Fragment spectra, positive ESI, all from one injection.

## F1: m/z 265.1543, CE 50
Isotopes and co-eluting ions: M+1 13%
- picco 55.054 int. 173 C4H7+
- picco 72.081 int. 999 C4H10N+
- picco 120.081 int. 154 C8H10N+
- picco 166.086 int. 49 C9H12NO2+ (loss of C5H9NO)
Interpretation: Likely Valylphenylalanine, CC(C)C(N)C(=O)NC(Cc1ccccc1)C(=O)O or a close isomer (C14H20N2O3, [M+H]+). Class: Carboxylic acids and derivatives. Confidence 0.86. Retention time: 4.2 min.
Possible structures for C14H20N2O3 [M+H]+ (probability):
Valylphenylalanine, CC(C)C(N)C(=O)NC(Cc1ccccc1)C(=O)O 0.44
something else 0.56

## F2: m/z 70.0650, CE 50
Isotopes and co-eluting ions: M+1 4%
- picco 43.054 int. 9 C3H7+ (loss of HCN)
- picco 68.049 int. 7
- picco 70.065 int. 999 precursor
Interpretation: The ion is C4H8N+. Possibly formed in the source. Confidence 0.99. Retention time: 4.3 min.

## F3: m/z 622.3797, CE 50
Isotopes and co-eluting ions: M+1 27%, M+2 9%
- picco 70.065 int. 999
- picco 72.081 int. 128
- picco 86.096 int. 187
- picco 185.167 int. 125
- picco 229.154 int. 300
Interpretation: Small ions: 86.096 C5H12N+, 72.081 C4H10N+, 70.065 C4H8N+. Retention time: 4.3 min.

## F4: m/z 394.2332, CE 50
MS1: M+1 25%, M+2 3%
- picco 55.054 int. 59 C4H7+
- picco 72.081 int. 826 C4H10N+
- picco 86.096 int. 999 C5H12N+
- picco 136.076 int. 77 C8H10NO+
- picco 165.055 int. 44 C9H9O3+
- picco 182.081 int. 53 C9H12NO3+
- picco 185.165 int. 281 C10H21N2O+
Interpretation: Tentatively Leu-Val-Tyr, CC(C)CC(N)C(=O)NC(C(=O)NC(Cc1ccc(O)cc1)C(=O)O)C(C)C or a related isomer (C20H31N3O5, [M+H]+). Class: Polypeptides. Confidence 0.53. Retention time: 4.3 min.
Possible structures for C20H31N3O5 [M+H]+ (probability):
Leu-Val-Tyr, CC(C)CC(N)C(=O)NC(C(=O)NC(Cc1ccc(O)cc1)C(=O)O)C(C)C 0.41
Ile-Val-Tyr, CCC(C)C(N)C(=O)NC(C(=O)NC(Cc1ccc(O)cc1)C(=O)O)C(C)C 0.12
something else 0.47

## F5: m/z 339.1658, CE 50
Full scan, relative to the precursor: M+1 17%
- picco 56.050 int. 251 C3H6N+
- picco 69.070 int. 307 C5H9+
- picco 70.065 int. 195 C4H8N+
- picco 95.060 int. 830 C5H7N2+
- picco 110.071 int. 999 C5H8N3+
- picco 112.112 int. 729 C7H14N+
- picco 135.068 int. 302 C8H9NO+•
- picco 136.087 int. 151 C7H10N3+
- picco 138.102 int. 622 C7H12N3+
- picco 156.077 int. 120 C6H10N3O2+
- picco 158.061 int. 139
- picco 182.092 int. 189 C8H12N3O2+
- picco 249.170 int. 174 C13H21N4O+ (loss of C2H2O4)
- picco 293.129 int. 120
Interpretation: Tentative composition C15H23N4O5+. Class: Carboxylic acids and derivatives. Confidence 0.73. Retention time: 4.1 min.

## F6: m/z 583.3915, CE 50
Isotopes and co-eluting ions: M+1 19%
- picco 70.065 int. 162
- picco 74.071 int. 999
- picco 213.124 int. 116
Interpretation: Small ions: 74.071 C2H8N3+, 70.065 C4H8N+. Retention time: 4.3 min.

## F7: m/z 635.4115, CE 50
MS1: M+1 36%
- picco 72.081 int. 466 C4H10N+
- picco 84.081 int. 387 C5H10N+
- picco 85.040 int. 152 C3H5N2O+
- picco 86.096 int. 900 C5H12N+
- picco 93.873 int. 75
- picco 113.108 int. 188 C6H13N2+
- picco 141.102 int. 306 C7H13N2O+
- picco 152.143 int. 123 C10H18N+
- picco 185.165 int. 465 C10H21N2O+
- picco 197.165 int. 213 C11H21N2O+
- picco 225.160 int. 854 C12H21N2O2+
- picco 241.118 int. 63 C11H17N2O4+
- picco 242.186 int. 999 C12H24N3O2+
Interpretation: Tentative composition C32H55N6O7+. Confidence 0.56. Retention time: 4.2 min.

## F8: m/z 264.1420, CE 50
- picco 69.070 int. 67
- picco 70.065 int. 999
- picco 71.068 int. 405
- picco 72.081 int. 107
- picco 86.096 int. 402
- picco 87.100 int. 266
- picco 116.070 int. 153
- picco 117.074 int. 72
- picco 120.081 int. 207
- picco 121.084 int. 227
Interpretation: Tentative composition C14H19N2O3+. What was isolated is the M+1 isotope of that ion. Confidence 0.79. Retention time: 4.2 min.

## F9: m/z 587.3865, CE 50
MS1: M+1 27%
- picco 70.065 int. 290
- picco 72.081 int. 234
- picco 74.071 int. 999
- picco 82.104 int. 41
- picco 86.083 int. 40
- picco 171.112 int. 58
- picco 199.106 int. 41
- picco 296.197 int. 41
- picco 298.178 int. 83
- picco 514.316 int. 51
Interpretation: Small ions: 74.071 C2H8N3+, 72.081 C4H10N+, 70.065 C4H8N+. Retention time: 4.3 min.

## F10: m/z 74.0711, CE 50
- picco 43.029 int. 57
- picco 56.049 int. 66
- picco 57.045 int. 999 C2H5N2+ (loss of NH3)
- picco 74.071 int. 779 precursor
Interpretation: C2H8N3+; most likely C2H7N3 as [M+H]+. No structure assigned. Class: Organonitrogen compounds. Confidence 0.99. Retention time: 4.2 min.

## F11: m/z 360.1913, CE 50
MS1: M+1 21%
- picco 70.065 int. 999 C4H8N+
- picco 116.070 int. 41 C5H10NO2+
- picco 120.081 int. 57 C8H10N+
- picco 217.133 int. 59 C13H17N2O+
- picco 263.139 int. 137 C14H19N2O3+ (loss of C5H7NO)
Interpretation: Likely Pro-Pro-Phe, O=C(O)C(Cc1ccccc1)NC(=O)C1CCCN1C(=O)C1CCCN1 or a close isomer (C19H25N3O4, [M+H]+). Class: Polypeptides. Confidence 0.73. Retention time: 4.2 min.
Possible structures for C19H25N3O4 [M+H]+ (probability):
Pro-Pro-Phe, O=C(O)C(Cc1ccccc1)NC(=O)C1CCCN1C(=O)C1CCCN1 0.73
something else 0.27

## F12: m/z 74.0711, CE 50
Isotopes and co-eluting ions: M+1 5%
- picco 43.029 int. 55
- picco 56.049 int. 57
- picco 57.045 int. 999 C2H5N2+ (loss of NH3)
- picco 74.071 int. 819 precursor
Interpretation: C2H8N3+; most likely C2H7N3 as [M+H]+. No structure assigned. Class: Organonitrogen compounds. Confidence 0.99. Retention time: 4.3 min.

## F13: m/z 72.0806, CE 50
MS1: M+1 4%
- picco 55.054 int. 999 C4H7+ (loss of NH3)
- picco 57.057 int. 140
- picco 72.081 int. 883 precursor
Interpretation: The ion is C4H10N+. Possibly formed in the source. Confidence 1.00. Retention time: 4.1 min.

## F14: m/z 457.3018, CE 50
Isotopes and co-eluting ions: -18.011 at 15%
- picco 70.065 int. 999 C4H8N+
- picco 86.096 int. 289 C5H12N+
- picco 229.153 int. 139
- picco 254.016 int. 121
- picco 258.731 int. 128
Interpretation: Tentative composition C22H41N4O6+. Confidence 0.73. Retention time: 4.1 min.
Possible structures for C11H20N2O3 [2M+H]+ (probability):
Pro-ile, CCC(C)C(NC(=O)C1CCCN1)C(=O)O 0.12
Leucylproline, CC(C)CC(N)C(=O)N1CCCC1C(=O)O 0.03
something else 0.85

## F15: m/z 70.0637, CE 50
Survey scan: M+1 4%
- picco 41.039 int. 5 C3H5+ (loss of CH3N)
- picco 43.054 int. 10 C3H7+ (loss of HCN)
- picco 68.049 int. 7
- picco 70.065 int. 999 precursor
Interpretation: Tentative composition C4H8N+. Confidence 0.88. Retention time: 4.3 min.

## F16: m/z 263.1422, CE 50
- picco 69.070 int. 84 C5H9+
- picco 70.065 int. 999 C4H8N+
- picco 86.096 int. 547 C5H12N+
- picco 116.071 int. 156 C5H10NO2+
- picco 120.081 int. 263 C8H10N+
Interpretation: C11H23N2O3S+; most likely C11H22N2O3S as [M+H]+. No structure assigned. Class: Carboxylic acids and derivatives. Confidence 0.92. The spectrum may be mixed. Retention time: 4.2 min.
Possible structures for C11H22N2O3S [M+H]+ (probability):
Leu-met, CSCCC(NC(=O)C(N)CC(C)C)C(=O)O 0.17
H-Ile-Met-OH, CCC(C)C(N)C(=O)NC(CCSC)C(=O)O 0.07
something else 0.76

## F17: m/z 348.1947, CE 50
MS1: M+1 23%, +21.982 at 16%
- picco 55.054 int. 61 C4H7+
- picco 56.049 int. 45 C3H6N+
- picco 70.065 int. 54 C4H8N+
- picco 72.081 int. 999 C4H10N+
- picco 138.053 int. 49
- picco 158.060 int. 127 C10H8NO+
- picco 171.149 int. 123 C9H19N2O+
- picco 201.103 int. 107 C12H13N2O+
- picco 251.137 int. 46
Interpretation: Tentative composition C15H30N3O4S+. Confidence 0.61. Retention time: 4.1 min.
Possible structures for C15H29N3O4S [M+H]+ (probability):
Val-Val-Met, CSCCC(NC(=O)C(NC(=O)C(N)C(C)C)C(C)C)C(=O)O 0.49
something else 0.51

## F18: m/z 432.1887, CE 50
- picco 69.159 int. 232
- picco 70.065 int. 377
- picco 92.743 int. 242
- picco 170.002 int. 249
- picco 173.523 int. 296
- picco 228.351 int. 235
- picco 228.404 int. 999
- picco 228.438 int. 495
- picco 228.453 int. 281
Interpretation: Tentative composition C20H31KN3O5+. This ion alone may not settle the call. Much of the strong signal is not assigned to this ion. Retention time: 4.3 min.

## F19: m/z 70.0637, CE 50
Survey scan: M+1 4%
- picco 41.038 int. 7 C3H5+ (loss of CH3N)
- picco 43.054 int. 14 C3H7+ (loss of HCN)
- picco 68.049 int. 9
- picco 70.065 int. 999 precursor
Interpretation: Tentative composition C4H8N+. Confidence 0.88. Retention time: 4.2 min.

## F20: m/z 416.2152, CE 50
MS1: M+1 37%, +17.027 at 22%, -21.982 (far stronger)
- picco 70.065 int. 951 C4H8N+
- picco 71.069 int. 204
- picco 72.081 int. 510 C4H10N+
- picco 85.969 int. 119
- picco 111.888 int. 110
- picco 150.053 int. 132 C6H9NNaO2+
- picco 169.134 int. 155 C9H17N2O+
- picco 171.113 int. 128
- picco 204.063 int. 564 C9H11NNaO3+
- picco 253.152 int. 779 C11H22N2NaO3+
- picco 416.216 int. 999 precursor
Interpretation: C20H31N3NaO5+; most likely C20H31N3O5 as [M+Na]+. No structure assigned. Class: Polypeptides. Confidence 0.87. Retention time: 4.3 min.

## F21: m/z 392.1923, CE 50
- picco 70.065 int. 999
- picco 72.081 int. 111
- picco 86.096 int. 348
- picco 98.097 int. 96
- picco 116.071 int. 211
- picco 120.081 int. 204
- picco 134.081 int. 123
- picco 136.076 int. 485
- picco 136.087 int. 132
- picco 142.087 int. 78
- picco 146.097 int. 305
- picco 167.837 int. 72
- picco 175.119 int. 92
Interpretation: Tentative formulas, best first: C18H26N5O5+ (score 0.76, explains 86%); C17H30NO9+ (score 0.13, explains 80%). If right, neutral C18H25N5O5, [M+H]+. Under C18H26N5O5+: peaks explained: 175.119 C6H15N4O2+, 146.097 C10H12N+, 142.087 C7H12NO2+, 136.087 C7H10N3+, 136.076 C8H10NO+, 134.081 C5H12NO3+, 120.081 C8H10N+, 116.071 C5H10NO2+, 98.097 C6H12N+, 86.096 C5H12N+, 72.081 C4H10N+, 70.065 C4H8N+. Retention time: 4.2 min.

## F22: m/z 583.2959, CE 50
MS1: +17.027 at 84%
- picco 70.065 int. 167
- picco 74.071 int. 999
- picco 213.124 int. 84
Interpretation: Small ions: 74.071 C2H8N3+, 70.065 C4H8N+. Retention time: 4.2 min.

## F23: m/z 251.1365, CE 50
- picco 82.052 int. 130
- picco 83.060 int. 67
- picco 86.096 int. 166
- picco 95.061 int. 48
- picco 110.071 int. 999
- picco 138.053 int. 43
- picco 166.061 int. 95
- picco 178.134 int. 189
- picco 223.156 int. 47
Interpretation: The ion is C11H20N2NaO3+. This ion alone may not settle the call. The spectrum may be mixed. Retention time: 4.2 min.

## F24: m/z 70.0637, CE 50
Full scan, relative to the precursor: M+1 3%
- picco 41.038 int. 6 C3H5+ (loss of CH3N)
- picco 43.054 int. 9 C3H7+ (loss of HCN)
- picco 68.049 int. 7
- picco 70.065 int. 999 precursor
Interpretation: Tentative composition C4H8N+. Confidence 0.88. Retention time: 4.1 min.

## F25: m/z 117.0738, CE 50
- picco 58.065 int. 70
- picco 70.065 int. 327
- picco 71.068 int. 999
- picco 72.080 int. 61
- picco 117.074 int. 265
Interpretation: The ion is C5H10NO2+. What was isolated is the M+1 isotope of that ion. Retention time: 4.3 min.

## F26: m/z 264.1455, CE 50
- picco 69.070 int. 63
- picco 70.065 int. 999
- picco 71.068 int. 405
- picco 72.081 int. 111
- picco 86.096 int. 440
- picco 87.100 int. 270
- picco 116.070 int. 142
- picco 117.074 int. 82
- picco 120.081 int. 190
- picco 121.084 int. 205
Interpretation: C11H23N2O3S+; most likely C11H22N2O3S as [M+H]+. No structure assigned. Class: Carboxylic acids and derivatives. What was isolated is the M+1 isotope of that ion. Confidence 0.93. The spectrum may be mixed. Retention time: 4.2 min.

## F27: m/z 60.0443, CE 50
- picco 42.034 int. 41 C2H4N+ (loss of H2O)
- picco 43.018 int. 490 C2H3O+ (loss of NH3)
- picco 60.044 int. 999 precursor
Interpretation: The ion is C2H6NO+. Class: Carboximidic acids and derivatives. Confidence 1.00. Retention time: 4.1 min.

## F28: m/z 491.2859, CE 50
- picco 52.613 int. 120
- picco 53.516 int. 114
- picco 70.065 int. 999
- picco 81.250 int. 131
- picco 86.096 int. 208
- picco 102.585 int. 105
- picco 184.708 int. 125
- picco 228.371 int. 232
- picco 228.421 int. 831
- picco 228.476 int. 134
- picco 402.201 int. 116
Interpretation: Tentative composition C25H39N4O6+. Much of the strong signal is not assigned to this ion. Retention time: 4.2 min.

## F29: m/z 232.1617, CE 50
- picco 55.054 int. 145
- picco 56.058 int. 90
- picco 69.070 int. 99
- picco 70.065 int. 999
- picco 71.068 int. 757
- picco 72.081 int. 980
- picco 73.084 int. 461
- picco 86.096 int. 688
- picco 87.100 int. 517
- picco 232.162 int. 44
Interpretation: Not annotated. The spectrum may be mixed. Retention time: 4.3 min.

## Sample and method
Acquired on: Thermo Orbitrap Exploris 240
Run type: pooled QC
This injection: material: Bacterial cells
Data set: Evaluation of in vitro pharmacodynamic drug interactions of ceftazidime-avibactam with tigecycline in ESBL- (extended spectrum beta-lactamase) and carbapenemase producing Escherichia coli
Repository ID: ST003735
